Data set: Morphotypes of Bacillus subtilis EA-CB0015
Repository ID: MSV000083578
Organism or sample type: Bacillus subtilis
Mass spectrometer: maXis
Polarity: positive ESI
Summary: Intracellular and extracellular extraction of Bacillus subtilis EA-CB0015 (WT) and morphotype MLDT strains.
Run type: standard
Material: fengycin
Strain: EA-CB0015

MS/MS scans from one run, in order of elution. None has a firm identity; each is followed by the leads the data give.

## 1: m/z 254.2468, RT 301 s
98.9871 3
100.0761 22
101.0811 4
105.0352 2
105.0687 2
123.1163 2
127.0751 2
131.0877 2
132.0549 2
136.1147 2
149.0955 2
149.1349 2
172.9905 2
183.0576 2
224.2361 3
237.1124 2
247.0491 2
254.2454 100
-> Losses from the precursor: CH2O to 224.2361. Formula candidates: C16H32NO+ (37% of fragment height). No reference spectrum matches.

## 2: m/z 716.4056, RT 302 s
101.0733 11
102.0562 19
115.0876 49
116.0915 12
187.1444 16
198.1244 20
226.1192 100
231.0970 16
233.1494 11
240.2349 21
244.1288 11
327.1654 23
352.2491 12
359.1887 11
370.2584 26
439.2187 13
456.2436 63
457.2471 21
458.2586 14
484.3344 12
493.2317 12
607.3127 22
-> By mass alone: 115.0876 C5H11N2O+, 102.0562 C4H8NO2+. No confident formula. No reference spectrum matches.

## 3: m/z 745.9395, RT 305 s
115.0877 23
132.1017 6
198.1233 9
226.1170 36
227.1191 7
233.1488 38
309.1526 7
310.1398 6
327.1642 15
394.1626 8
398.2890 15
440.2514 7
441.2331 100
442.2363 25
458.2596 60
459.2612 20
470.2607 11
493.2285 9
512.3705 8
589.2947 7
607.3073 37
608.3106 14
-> By mass alone: 115.0877 C5H11N2O+. No confident formula. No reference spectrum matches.
